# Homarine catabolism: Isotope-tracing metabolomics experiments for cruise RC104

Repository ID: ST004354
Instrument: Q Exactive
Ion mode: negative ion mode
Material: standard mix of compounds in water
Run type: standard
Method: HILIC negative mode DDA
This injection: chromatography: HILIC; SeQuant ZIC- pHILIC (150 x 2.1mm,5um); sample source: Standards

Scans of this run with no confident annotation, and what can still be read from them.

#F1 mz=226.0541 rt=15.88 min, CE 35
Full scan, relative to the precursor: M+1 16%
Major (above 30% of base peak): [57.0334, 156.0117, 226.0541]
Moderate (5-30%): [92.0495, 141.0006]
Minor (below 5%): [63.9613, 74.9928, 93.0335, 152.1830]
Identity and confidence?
Tentatively N-(3-oxobutyl)benzenesulfonamide, CC(=O)CCNS(=O)(=O)c1ccccc1 (C10H13NO3S, [M-H]-). Estimated probability 0.54.
Chance of each structure for C10H13NO3S [M-H]-: N-(3-oxobutyl)benzenesulfonamide, CC(=O)CCNS(=O)(=O)c1ccccc1 0.54 | CC(C=O)CNS(=O)(=O)c1ccccc1 (in silico) 0.03 | not listed 0.43
Annotated peaks: 57.0334 C3H5O- loss of C7H7NO2S | 92.0495 C6H6N- loss of C4H6O3S | 141.0006 C6H5O2S- loss of C4H7NO | 156.0117 C6H6NO2S- loss of C4H6O | 226.0541 C10H12NO3S- precursor

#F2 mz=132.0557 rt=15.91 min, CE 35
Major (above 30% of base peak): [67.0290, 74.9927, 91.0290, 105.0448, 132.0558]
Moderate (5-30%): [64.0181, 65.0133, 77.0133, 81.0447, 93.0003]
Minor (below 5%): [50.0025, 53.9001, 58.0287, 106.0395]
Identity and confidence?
Mass differences fit HCN to 105.0448. Formula: undetermined. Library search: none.

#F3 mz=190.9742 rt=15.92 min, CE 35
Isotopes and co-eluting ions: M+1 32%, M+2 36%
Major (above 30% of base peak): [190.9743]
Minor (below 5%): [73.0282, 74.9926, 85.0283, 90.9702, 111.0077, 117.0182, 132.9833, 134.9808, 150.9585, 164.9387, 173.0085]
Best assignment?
Mass differences fit HPO3 to 111.0077. By mass alone: 111.0077 C5H3O3-. Formula: undetermined. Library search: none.

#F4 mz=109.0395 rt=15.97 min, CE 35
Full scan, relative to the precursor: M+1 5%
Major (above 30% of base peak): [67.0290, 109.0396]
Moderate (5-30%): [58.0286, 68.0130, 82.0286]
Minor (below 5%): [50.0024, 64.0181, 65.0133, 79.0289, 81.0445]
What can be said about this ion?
Mass differences fit HCN to 82.0286, C2H2O to 67.0290. By mass alone: 68.0130 C3H2NO-, 67.0290 C3H3N2-. Formula: undetermined. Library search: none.

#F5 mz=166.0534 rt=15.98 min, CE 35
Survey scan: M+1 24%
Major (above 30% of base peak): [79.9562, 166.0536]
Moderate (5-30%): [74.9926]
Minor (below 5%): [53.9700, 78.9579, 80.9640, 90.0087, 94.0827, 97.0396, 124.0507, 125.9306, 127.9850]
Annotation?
Formula: undetermined. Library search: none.

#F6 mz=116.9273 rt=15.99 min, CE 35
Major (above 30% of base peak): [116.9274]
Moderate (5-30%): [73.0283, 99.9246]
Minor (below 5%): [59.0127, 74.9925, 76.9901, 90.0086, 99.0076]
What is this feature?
Formula: undetermined. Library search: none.

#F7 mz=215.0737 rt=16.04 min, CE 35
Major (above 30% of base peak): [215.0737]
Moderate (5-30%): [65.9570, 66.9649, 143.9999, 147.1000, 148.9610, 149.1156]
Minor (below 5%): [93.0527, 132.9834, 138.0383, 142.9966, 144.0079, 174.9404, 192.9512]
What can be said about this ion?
Formula: undetermined. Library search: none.

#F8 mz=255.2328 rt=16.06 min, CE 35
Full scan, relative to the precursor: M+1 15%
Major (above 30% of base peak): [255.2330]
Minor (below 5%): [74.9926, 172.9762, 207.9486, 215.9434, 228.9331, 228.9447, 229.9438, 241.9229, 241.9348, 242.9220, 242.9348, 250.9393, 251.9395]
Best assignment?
Composition C16H31O2-; not identified further.

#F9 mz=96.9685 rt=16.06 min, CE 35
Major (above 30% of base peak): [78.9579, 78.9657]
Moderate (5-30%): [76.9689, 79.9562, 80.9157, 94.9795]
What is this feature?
Reads as inorganic or metal-containing ion. Estimated probability 0.80. The spectrum may be mixed.

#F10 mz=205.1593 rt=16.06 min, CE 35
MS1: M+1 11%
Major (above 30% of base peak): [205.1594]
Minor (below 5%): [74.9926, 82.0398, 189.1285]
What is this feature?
Best ion formula, uncertain: C14H21O-. This scan alone may not settle the call.

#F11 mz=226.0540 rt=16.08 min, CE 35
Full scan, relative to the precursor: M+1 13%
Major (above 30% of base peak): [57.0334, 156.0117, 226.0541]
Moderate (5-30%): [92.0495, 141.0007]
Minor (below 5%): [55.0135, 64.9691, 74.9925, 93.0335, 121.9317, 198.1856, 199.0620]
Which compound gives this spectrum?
Tentatively N-(3-oxobutyl)benzenesulfonamide, CC(=O)CCNS(=O)(=O)c1ccccc1 (C10H13NO3S, [M-H]-). Class: Benzene and substituted derivatives. Estimated probability 0.54.
Chance of each structure for C10H13NO3S [M-H]-: N-(3-oxobutyl)benzenesulfonamide, CC(=O)CCNS(=O)(=O)c1ccccc1 0.54 | CC(C=O)CNS(=O)(=O)c1ccccc1 (in silico) 0.03 | not listed 0.43
Annotated peaks: 57.0334 C3H5O- loss of C7H7NO2S | 92.0495 C6H6N- loss of C4H6O3S | 141.0007 C6H5O2S- loss of C4H7NO | 156.0117 C6H6NO2S- loss of C4H6O | 226.0541 C10H12NO3S- precursor

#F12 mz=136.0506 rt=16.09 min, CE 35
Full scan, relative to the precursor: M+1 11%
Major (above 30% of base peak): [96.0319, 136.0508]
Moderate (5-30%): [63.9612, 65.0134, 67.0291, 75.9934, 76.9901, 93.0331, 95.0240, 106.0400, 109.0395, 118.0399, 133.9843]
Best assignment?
Best ion formula, uncertain: C6H6N3O-. This scan alone may not settle the call. Estimated probability 0.87.
Annotated peaks: 65.0134 C3HN2- loss of C3H5NO | 67.0291 C3H3N2- loss of C3H3NO | 95.0240 C4H3N2O- loss of C2H3N | 106.0400 C5H4N3- loss of CH2O | 109.0395 C5H5N2O- loss of HCN | 118.0399 C6H4N3- loss of H2O | 136.0508 C6H6N3O- precursor

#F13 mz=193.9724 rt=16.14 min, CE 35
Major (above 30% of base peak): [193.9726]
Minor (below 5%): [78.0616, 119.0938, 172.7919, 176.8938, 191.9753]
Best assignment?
Reads as inorganic or metal-containing ion. Estimated probability 0.65.

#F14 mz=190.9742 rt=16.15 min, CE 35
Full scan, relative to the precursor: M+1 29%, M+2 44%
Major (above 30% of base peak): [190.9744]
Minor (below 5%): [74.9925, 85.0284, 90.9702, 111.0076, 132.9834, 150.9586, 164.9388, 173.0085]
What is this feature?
Mass differences fit HPO3 to 111.0076. By mass alone: 111.0076 C5H3O3-. Formula: undetermined. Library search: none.

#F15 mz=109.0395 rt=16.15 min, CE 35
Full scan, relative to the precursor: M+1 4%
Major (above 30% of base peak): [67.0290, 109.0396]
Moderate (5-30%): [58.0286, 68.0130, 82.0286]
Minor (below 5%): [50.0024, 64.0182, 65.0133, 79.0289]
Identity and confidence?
Mass differences fit HCN to 82.0286, C2H2O to 67.0290. By mass alone: 68.0130 C3H2NO-, 67.0290 C3H3N2-. Formula: undetermined. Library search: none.

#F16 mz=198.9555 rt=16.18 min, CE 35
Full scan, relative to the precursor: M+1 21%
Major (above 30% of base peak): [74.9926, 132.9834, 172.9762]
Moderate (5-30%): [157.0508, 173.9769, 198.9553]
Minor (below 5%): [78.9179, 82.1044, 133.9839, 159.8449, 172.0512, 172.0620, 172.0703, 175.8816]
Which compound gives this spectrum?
Reads as inorganic or metal-containing ion. Estimated probability 0.80.

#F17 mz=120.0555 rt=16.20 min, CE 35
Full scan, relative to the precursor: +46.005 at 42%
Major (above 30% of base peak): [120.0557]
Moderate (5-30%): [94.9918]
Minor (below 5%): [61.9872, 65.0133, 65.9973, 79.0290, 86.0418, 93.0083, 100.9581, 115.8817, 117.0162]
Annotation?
Best ion formula, uncertain: C6H6N3-. This scan alone may not settle the call.

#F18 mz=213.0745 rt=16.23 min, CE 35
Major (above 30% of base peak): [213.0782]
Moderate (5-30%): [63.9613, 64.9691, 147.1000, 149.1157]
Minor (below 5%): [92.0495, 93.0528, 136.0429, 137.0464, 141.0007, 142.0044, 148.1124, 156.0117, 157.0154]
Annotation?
By mass alone: 92.0495 C6H6N-. Formula: undetermined. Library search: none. The spectrum may be mixed.

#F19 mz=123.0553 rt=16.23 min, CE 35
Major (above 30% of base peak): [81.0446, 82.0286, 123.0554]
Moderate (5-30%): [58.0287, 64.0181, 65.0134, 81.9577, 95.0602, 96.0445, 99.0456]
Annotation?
Mass differences fit C2H2O to 81.0446. Formula candidates: C6H7N2O-, score 0.84. If right, neutral C6H8N2O, [M-H]-. Assuming C6H7N2O-: fragment formulas: 96.0445 C5H6NO-, 95.0602 C5H7N2-, 82.0286 C4H4NO-, 81.0446 C4H5N2-, 65.0134 C3HN2-, 64.0181 C4H2N-, 58.0287 C2H4NO-. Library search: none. The spectrum may be mixed.

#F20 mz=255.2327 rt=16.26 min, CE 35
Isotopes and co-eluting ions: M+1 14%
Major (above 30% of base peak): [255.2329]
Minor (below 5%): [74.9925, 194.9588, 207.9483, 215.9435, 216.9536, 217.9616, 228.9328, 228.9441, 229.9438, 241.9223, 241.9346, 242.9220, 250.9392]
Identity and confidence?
Composition C16H31O2-; not identified further.

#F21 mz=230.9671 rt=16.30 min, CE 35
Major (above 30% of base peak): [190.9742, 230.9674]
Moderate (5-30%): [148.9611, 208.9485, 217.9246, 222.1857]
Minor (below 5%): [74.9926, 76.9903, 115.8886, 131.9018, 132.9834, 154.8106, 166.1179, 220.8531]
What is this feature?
Reads as inorganic or metal-containing ion. Estimated probability 0.80.

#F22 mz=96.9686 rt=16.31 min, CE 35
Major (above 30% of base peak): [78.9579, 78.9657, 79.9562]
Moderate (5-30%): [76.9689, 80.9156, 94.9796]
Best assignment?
Reads as inorganic or metal-containing ion. Estimated probability 0.80. The spectrum may be mixed.

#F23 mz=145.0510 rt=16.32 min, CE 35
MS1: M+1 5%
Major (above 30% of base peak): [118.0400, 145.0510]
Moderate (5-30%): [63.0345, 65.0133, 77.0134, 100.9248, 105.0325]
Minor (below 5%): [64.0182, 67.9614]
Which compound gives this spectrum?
C7H5N4-; most likely C7H6N4 as [M-H]-. No structure assigned. Estimated probability 0.79.
Annotated peaks: 64.0182 C4H2N- loss of C3H3N3 | 65.0133 C3HN2- loss of C4H4N2 | 77.0134 C4HN2- loss of C3H4N2 | 118.0400 C6H4N3- loss of HCN | 145.0510 C7H5N4- precursor

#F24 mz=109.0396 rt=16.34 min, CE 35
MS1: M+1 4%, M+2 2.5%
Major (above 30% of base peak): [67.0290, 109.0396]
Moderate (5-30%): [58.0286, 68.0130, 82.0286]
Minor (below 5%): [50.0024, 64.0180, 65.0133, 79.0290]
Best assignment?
Best ion formula, uncertain: C5H5N2O-. The call may need more than this one scan. Estimated probability 0.75.
Annotated peaks: 67.0290 C3H3N2- loss of C2H2O | 68.0130 C3H2NO- loss of C2H3N | 82.0286 C4H4NO- loss of HCN | 109.0396 C5H5N2O- precursor

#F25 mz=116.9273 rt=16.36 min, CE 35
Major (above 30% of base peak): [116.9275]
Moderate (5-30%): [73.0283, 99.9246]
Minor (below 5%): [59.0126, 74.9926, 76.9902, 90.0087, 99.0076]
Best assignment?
Formula: undetermined. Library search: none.

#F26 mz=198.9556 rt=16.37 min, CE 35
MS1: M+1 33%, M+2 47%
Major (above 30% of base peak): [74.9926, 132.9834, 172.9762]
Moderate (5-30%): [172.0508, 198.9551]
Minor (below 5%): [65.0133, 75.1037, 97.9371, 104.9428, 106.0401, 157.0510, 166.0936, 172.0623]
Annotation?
Reads as inorganic or metal-containing ion. Estimated probability 0.80.

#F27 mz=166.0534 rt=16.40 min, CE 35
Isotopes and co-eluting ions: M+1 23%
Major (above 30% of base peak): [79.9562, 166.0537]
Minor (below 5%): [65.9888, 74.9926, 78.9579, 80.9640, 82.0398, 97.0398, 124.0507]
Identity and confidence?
Formula: undetermined. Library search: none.

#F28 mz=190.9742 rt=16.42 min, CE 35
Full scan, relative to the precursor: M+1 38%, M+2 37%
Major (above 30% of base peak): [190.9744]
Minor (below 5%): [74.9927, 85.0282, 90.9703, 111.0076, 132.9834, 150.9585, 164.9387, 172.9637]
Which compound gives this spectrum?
Mass differences fit HPO3 to 111.0076. By mass alone: 111.0076 C5H3O3-. Formula: undetermined. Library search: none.

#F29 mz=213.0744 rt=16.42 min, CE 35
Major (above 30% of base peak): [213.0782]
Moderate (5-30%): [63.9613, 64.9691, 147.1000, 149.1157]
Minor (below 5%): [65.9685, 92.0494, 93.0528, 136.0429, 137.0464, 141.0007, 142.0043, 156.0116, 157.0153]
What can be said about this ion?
Formula: undetermined. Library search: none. The spectrum may be mixed.
